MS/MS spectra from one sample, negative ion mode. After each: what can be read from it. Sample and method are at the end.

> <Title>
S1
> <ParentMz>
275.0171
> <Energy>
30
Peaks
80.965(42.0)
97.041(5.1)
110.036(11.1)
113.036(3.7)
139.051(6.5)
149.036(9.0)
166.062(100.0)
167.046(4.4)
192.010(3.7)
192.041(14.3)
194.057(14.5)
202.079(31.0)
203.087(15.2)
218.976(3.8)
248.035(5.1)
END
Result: Fragments with one fitting formula: 139.051 C6H7N2O2-, 110.036 C4H4N3O-, 97.041 C4H5N2O-. No formula scored well. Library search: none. Elutes at 555 s.

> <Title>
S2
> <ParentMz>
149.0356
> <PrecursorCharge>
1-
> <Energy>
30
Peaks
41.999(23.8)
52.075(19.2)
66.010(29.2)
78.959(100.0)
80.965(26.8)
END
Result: Best ion formula, uncertain: C7H5N2O2-. Some main peaks are unassigned, so the spectrum may be mixed. Elutes at 555 s.

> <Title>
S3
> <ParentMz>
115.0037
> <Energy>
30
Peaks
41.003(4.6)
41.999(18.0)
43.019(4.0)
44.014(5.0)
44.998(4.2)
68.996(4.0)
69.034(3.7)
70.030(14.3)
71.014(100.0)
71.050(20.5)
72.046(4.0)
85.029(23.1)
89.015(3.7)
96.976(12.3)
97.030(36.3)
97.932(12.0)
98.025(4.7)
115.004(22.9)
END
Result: Ion formula C4H3O4-; adduct and structure open. The spectrum may be mixed. Elutes at 551 s.

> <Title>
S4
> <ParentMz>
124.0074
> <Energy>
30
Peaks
41.999(63.1) "CNO- loss of CH6O2S"
57.036(19.1)
58.030(24.0) "C2H4NO- loss of H2O2S"
61.988(24.3)
79.957(65.3)
81.046(100.0)
82.030(72.1)
94.981(82.5) "CH3O3S- loss of CH3N"
95.976(38.8)
124.006(36.7)
END
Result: Ion formula C2H6NO3S-; adduct and structure open. (p = 0.95). Elutes at 554 s.

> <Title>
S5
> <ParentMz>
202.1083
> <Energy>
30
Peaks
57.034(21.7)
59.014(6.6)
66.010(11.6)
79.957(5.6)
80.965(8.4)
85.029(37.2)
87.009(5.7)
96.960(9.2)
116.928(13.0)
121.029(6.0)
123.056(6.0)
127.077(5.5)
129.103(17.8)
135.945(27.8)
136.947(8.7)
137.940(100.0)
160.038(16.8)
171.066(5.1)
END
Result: Best ion formula, uncertain: C9H16NO4-. This scan alone may not settle the call. Some main peaks are unassigned, so the spectrum may be mixed. The spectrum may be mixed. Elutes at 556 s.

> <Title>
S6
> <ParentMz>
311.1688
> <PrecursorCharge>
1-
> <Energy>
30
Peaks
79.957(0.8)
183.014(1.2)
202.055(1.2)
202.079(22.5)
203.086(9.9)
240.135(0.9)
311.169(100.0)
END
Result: Best ion formula, uncertain: C17H27O3S-. Elutes at 551 s.

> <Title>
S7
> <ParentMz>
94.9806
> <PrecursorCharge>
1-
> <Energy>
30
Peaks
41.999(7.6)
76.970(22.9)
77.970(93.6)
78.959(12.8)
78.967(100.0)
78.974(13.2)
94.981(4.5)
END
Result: Likely inorganic or metal-containing ion. (p = 0.80). Elutes at 551 s.

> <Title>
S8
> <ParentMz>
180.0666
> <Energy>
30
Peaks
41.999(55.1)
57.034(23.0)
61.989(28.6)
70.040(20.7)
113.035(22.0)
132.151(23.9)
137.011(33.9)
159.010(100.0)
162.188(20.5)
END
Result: Best ion formula, uncertain: C9H10NO3-. The spectrum may be mixed. Elutes at 552 s.

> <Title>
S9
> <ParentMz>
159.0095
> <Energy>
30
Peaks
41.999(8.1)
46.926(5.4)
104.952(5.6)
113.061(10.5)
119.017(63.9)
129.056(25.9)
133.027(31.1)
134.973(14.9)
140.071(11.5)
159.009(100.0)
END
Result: No formula scored well. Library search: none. The spectrum may be mixed. Elutes at 554 s.

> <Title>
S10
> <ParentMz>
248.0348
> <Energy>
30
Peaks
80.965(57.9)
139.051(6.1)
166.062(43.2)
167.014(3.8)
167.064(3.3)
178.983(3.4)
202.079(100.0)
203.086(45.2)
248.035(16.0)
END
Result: Best ion formula, uncertain: C7H10N3O5S-. Some main peaks are unassigned, so the spectrum may be mixed. Elutes at 552 s.

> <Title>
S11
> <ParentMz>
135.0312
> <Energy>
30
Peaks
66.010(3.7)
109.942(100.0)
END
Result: Best ion formula, uncertain: C5H3N4O-. Some main peaks are unassigned, so the spectrum may be mixed. The spectrum may be mixed. Elutes at 554 s.

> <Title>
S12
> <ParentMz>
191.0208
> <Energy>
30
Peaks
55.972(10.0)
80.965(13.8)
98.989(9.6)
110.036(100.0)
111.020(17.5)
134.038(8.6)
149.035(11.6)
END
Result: Fragments with one fitting formula: 111.020 C4H3N2O2-. No formula scored well. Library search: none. Elutes at 553 s.

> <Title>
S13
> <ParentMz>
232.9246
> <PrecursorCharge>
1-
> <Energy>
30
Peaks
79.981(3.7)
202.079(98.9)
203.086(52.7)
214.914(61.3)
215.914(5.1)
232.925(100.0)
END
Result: Likely inorganic or metal-containing ion. This scan alone may not settle the call. (p = 0.78). Elutes at 555 s.

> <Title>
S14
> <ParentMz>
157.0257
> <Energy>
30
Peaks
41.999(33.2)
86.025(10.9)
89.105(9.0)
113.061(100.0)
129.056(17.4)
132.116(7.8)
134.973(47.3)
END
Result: Ion formula C5H5N2O4-; adduct and structure open. Elutes at 552 s.

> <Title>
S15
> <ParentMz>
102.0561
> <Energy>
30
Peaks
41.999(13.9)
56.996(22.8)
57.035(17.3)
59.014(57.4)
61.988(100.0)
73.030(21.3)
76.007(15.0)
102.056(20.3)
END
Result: Ion formula C4H8NO2-; adduct and structure open. Elutes at 552 s.

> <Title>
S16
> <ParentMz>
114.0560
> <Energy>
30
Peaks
41.003(15.1) "C2HO- loss of C3H7NO"
41.999(51.9) "CNO- loss of C4H8O"
68.996(100.0)
70.030(15.1) "C3H4NO- loss of C2H4O"
71.014(83.1) "C3H3O2- loss of C2H5N"
71.050(13.8) "C4H7O- loss of HNCO"
72.050(10.6)
96.976(11.6)
97.030(18.8) "C5H5O2- loss of NH3"
114.056(33.4) "precursor"
END
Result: Ion formula C5H8NO2-; adduct and structure open. (p = 0.97) The spectrum may be mixed. Elutes at 551 s.

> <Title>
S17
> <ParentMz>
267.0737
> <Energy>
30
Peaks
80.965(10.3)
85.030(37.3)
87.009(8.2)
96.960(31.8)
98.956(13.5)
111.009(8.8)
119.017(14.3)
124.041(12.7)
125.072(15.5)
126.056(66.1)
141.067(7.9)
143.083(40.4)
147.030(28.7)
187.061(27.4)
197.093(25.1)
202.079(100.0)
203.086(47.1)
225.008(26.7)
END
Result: Fragments with one fitting formula: 147.030 C5H7O5-, 143.083 C6H11N2O2-, 141.067 C6H9N2O2-, 126.056 C6H8NO2-, 125.072 C6H9N2O-, 111.009 C5H3O3-, 87.009 C3H3O3-, 85.030 C4H5O2-. No formula scored well. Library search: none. Elutes at 553 s.

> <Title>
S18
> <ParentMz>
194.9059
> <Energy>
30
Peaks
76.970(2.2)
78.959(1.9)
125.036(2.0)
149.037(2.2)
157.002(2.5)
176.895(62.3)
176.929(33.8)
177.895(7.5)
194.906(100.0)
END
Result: Likely inorganic or metal-containing ion. (p = 0.80). Elutes at 554 s.

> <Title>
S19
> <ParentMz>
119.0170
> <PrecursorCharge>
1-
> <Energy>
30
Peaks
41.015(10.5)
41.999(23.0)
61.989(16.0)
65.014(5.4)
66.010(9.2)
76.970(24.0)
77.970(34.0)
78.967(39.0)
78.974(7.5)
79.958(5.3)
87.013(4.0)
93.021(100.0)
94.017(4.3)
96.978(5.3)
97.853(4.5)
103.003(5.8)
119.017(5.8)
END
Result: Losses from the precursor: C3H6 to 76.970. No formula scored well. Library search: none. Elutes at 555 s.

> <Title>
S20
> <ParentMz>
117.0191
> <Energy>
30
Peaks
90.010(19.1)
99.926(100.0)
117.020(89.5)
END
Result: Ion formula C4H5O4-; adduct and structure open. The spectrum may be mixed. Elutes at 552 s.

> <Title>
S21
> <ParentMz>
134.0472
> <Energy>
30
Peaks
65.015(4.2) "C3HN2- loss of C2H3N3"
66.010(19.1)
75.009(1.6)
76.970(7.7)
80.965(4.8)
87.045(4.7)
91.030(1.5)
92.025(2.2) "C4H2N3- loss of CH2N2"
93.020(7.7)
94.981(31.2)
106.028(1.5)
107.024(4.9)
107.036(5.8) "C4H3N4- loss of HCN"
108.032(8.0)
115.004(1.6)
115.022(1.7)
117.001(2.1)
134.047(100.0) "precursor"
END
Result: Ion formula C5H4N5-; adduct and structure open. (p = 1.00). Elutes at 555 s.

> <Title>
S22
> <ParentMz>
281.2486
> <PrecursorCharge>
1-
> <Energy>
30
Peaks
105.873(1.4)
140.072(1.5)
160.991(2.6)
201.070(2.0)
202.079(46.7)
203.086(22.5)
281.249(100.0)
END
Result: Ion formula C18H33O2-; adduct and structure open. Elutes at 552 s.

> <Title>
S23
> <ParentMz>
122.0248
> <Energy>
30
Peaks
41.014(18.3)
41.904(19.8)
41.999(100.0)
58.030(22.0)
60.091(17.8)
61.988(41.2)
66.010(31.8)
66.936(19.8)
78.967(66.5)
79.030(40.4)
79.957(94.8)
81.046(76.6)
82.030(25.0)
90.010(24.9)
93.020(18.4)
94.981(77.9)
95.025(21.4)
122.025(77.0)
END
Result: Best ion formula, uncertain: C6H4NO2-. The spectrum may be mixed. Elutes at 555 s.

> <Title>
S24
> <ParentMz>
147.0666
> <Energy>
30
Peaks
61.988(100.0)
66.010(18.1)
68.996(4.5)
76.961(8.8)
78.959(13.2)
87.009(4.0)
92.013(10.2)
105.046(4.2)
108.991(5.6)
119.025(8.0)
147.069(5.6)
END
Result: Best ion formula, uncertain: C6H11O4-. The call may need more than this one scan. Some main peaks are unassigned, so the spectrum may be mixed. Elutes at 553 s.

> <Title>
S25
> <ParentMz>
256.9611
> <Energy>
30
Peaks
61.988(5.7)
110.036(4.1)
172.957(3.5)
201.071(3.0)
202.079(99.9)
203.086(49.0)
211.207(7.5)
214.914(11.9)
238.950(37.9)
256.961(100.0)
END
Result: Losses from the precursor: H2O to 238.950, C3H6 to 214.914. No formula scored well. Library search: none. Elutes at 552 s.

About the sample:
MS platform: Thermo Orbitrap Exploris 120
Preparation in this study: Cells scraped in cold 80% methanol, sonicated, dried under nitrogen, reconstituted; HILIC (BEH Amide) negative-mode Orbitrap Exploris 120, m/z 70-1050, MS2 HCD; pooled QC injected every 10 runs.
Study design: Untargeted metabolomics of wild-type and CRISPR TIGAR-knockout HT-29 Cl.16E goblet-like colon cells grown in bicarbonate-free DMEM with dialyzed serum. The design compares knockout with wild type, three biological replicates each, to see effects on the pentose phosphate pathway.
Run type: pooled QC
This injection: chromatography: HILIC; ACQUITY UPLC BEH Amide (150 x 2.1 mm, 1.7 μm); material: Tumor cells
Project: Comparative Untargeted Metabolomics of TIGAR-Knockout and Control HT29 CL.16E Cells
